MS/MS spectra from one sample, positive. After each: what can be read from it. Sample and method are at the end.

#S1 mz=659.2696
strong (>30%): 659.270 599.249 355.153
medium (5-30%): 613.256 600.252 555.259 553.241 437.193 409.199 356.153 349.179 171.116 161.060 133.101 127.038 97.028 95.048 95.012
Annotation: Precursor loses C2H4O2 to 599.249. Best ion formula, uncertain: C32H44NaO13+. This scan alone may not settle the call. RT 4.4 min.

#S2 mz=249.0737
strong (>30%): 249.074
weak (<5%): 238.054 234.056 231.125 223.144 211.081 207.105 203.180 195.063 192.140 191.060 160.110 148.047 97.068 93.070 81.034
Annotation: Best ion formula, uncertain: C11H14NaO5+. This scan alone may not settle the call. RT 4.0 min.

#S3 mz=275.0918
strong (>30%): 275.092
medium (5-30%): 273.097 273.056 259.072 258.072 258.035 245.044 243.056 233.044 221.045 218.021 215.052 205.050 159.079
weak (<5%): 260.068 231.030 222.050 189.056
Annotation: Precursor loses C3H6 to 233.044. Peaks explained: 245.044 C13H9O5+, 233.044 C12H9O5+, 221.045 C11H9O5+, 205.050 C11H9O4+. C15H15O5+; most likely C15H14O5 as [M+H]+. No structure assigned. RT 4.3 min.

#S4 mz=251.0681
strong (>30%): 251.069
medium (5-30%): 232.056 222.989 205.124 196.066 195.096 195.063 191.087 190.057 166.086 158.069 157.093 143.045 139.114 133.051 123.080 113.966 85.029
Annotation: Fragments with one fitting formula: 143.045 C5H7N2O3+, 85.029 C4H5O2+. RT 3.8 min.

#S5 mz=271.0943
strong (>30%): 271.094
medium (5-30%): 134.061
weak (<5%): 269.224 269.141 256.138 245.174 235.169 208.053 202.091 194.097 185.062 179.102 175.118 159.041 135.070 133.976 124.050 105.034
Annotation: Ion formula C14H16NaO4+; adduct and structure open. Another ion of the same compound would help confirm this. RT 3.6 min.

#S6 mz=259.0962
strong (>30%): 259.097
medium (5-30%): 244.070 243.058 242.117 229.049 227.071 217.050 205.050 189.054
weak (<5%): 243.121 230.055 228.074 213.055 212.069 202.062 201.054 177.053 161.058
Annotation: Precursor loses CH4O to 227.071, C3H6 to 217.050, C2H6O to 213.055. Main product ions: 229.049 C13H9O4+, 227.071 C14H11O3+, 217.050 C12H9O4+, 213.055 C13H9O3+, 205.050 C11H9O4+, 189.054 C11H9O3+. C15H15O4+; most likely C15H14O4 as [M+H]+. No structure assigned. RT 3.7 min.
Candidates for C15H14O4 [M+H]+, with the chance of each: Xanthoxyletin, COc1c2c(cc3oc(=O)ccc13)OC(C)(C)C=C2 24%; 5-Methoxyseselin, COc1cc2c(c3oc(=O)ccc13)C=CC(C)(C)O2 7%; not listed 69%

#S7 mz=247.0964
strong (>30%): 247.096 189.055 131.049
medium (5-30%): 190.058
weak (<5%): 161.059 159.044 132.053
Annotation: Tentatively 7-methoxy-8-(3-oxobutyl)chromen-2-one, COc1ccc2ccc(=O)oc2c1CCC(C)=O or a related isomer (C14H14O4, [M+H]+). Likely class: Coumarins and derivatives. RT 3.7 min.
Candidates for C14H14O4 [M+H]+, with the chance of each: 7-methoxy-8-(3-oxobutyl)chromen-2-one, COc1ccc2ccc(=O)oc2c1CCC(C)=O 42%; not listed 58%

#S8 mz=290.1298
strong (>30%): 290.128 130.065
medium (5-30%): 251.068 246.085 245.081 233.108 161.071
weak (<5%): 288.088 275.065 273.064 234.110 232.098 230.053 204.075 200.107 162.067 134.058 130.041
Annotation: C18H16N3O+; most likely C18H15N3O as [M+H]+. No structure assigned. This scan alone may not settle the call. RT 3.8 min.
Candidates for C18H15N3O [M+H]+, with the chance of each: 2-(1H-indol-3-ylmethyl)-3-methyl-2,7-naphthyridin-1-one, Cc1cc2ccncc2c(=O)n1Cc1c[nH]c2ccccc12 10%; 2-[2-(1H-indol-3-yl)ethyl]-3H-quinazolin-4-one, O=c1[nH]c(CCc2c[nH]c3ccccc23)nc2ccccc12 4%; not listed 86%

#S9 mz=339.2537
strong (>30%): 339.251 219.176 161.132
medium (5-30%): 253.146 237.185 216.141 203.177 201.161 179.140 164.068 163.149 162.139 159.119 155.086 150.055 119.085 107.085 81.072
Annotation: Ion formula C20H35O4+; adduct and structure open. RT 4.1 min.

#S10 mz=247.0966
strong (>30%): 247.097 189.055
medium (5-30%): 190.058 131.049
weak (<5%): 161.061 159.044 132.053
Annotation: Main product ions: 189.055 C11H9O3+, 131.049 C9H7O+. Tentatively 7-methoxy-8-(3-oxobutyl)chromen-2-one, COc1ccc2ccc(=O)oc2c1CCC(C)=O or a related isomer (C14H14O4, [M+H]+). Likely class: Coumarins and derivatives. RT 3.7 min.
Candidates for C14H14O4 [M+H]+, with the chance of each: 7-methoxy-8-(3-oxobutyl)chromen-2-one, COc1ccc2ccc(=O)oc2c1CCC(C)=O 42%; not listed 58%

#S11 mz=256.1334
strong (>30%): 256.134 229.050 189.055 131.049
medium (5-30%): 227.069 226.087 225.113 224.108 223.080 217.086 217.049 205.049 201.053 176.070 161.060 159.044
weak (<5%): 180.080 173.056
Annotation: Probably not a sample metabolite as such: calcium adduct ion, CaC10H22N3O2+. RT 4.2 min.

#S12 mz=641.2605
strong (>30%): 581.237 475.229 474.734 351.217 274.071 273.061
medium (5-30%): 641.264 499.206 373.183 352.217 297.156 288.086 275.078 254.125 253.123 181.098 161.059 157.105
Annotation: Precursor loses C2H4O2 to 581.237. RT 4.1 min.

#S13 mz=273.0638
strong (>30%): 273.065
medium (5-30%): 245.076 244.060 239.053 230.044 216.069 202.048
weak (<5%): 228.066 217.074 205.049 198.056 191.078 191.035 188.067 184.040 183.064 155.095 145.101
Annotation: Unknown. RT 4.2 min.

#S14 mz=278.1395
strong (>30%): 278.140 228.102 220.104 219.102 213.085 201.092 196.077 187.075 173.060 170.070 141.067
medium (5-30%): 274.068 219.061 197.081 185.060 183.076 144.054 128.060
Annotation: Precursor loses C3H9NO2 to 187.075. Ion formula C15H20NO4+; adduct and structure open. This scan alone may not settle the call. Much of the strong signal is not assigned to this ion. RT 3.8 min.

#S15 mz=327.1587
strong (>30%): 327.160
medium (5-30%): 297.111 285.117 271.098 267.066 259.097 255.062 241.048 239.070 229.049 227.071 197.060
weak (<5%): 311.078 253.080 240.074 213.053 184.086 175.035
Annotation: Precursor loses C5H8 to 259.097. Ion formula C20H23O4+; adduct and structure open. This scan alone may not settle the call. RT 4.0 min.

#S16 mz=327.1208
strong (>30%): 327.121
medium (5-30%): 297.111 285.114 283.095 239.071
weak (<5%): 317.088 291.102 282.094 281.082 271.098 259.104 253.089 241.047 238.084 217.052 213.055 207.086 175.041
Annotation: Precursor loses CH2O to 297.111. Best ion formula, uncertain: C17H20NaO5+. RT 4.3 min.

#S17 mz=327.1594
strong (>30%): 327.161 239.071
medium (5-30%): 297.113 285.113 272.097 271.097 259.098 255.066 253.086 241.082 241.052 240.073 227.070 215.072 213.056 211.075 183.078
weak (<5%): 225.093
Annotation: Precursor loses C3H6 to 285.113, C4H8 to 271.097. RT 4.0 min.

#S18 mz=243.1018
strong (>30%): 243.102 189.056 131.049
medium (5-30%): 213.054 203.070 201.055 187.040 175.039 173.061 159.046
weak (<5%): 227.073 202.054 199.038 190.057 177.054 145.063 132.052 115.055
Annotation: Precursor loses C3H6 to 201.055, C4H8 to 187.040, C5H8 to 175.039. Ion formula C15H15O3+; adduct and structure open. This scan alone may not settle the call. RT 4.0 min.
Candidates, with the chance of each: Auraptenol, C=C(C)C(O)Cc1c(OC)ccc2ccc(=O)oc12 as [M+H-H2O]+ 11%; Meranzin, COc1ccc2ccc(=O)oc2c1CC(O)C(C)(C)O as [M+H-2H2O]+ 6%; 8-(2,3-dihydroxypentyl)-7-methoxychromen-2-one, CCC(O)C(O)Cc1c(OC)ccc2ccc(=O)oc12 as [M+H-2H2O]+ 3%; Micromarin F, COc1ccc2ccc(=O)oc2c1CC=C(C)CO as [M+H-H2O]+ 3%; not listed 77%

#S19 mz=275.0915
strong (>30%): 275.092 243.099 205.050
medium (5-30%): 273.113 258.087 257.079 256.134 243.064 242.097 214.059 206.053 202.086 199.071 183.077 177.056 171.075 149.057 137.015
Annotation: Precursor loses CH4O to 243.064. Assigned ions: 243.064 C14H11O4+, 205.050 C11H9O4+. Ion formula C15H15O5+; adduct and structure open. RT 4.0 min.

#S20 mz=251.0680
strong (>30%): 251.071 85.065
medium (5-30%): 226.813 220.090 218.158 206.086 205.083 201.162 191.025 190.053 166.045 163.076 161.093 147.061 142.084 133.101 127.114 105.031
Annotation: Fragments with one fitting formula: 85.065 C5H9O+. RT 3.6 min.

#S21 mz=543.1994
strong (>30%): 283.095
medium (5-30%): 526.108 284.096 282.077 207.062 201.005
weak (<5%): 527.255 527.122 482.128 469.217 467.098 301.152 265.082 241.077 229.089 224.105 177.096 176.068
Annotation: Best ion formula, uncertain: C30H32NaO8+. This scan alone may not settle the call. RT 4.0 min.

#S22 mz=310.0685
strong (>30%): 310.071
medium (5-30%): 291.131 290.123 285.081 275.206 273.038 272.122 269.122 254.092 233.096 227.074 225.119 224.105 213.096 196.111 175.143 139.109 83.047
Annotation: Not annotated. RT 4.1 min.

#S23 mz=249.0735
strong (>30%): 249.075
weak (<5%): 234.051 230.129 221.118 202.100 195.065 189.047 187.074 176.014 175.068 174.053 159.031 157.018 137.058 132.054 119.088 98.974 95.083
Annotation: Best ion formula, uncertain: C11H14NaO5+. This scan alone may not settle the call. RT 4.0 min.

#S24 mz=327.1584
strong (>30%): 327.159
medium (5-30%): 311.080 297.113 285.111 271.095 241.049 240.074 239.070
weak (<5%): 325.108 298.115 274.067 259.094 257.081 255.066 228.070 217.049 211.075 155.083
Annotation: Precursor loses C3H6 to 285.111, C4H8 to 271.095. C20H23O4+; most likely C20H22O4 as [M+H]+. No structure assigned. Likely class: Coumarins and derivatives. This scan alone may not settle the call. RT 4.0 min.
Candidates for C20H22O4 [M+H]+, with the chance of each: Dentatin, C=CC(C)(C)c1c2c(c(OC)c3ccc(=O)oc13)C=CC(C)(C)O2 28%; C=CC(C)(C)c1c(OC)c2c(c3ccc(=O)oc13)OC(C)(C)C=C2 15%; not listed 57%

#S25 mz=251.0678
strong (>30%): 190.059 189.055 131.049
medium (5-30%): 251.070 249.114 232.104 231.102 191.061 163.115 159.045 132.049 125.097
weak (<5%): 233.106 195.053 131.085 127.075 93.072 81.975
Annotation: Ion formula C14H12NaO3+; adduct and structure open. Another ion of the same compound would help confirm this. RT 3.6 min.

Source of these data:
Species: Citrus sinensis
Instrument: maXis 4G
Preparation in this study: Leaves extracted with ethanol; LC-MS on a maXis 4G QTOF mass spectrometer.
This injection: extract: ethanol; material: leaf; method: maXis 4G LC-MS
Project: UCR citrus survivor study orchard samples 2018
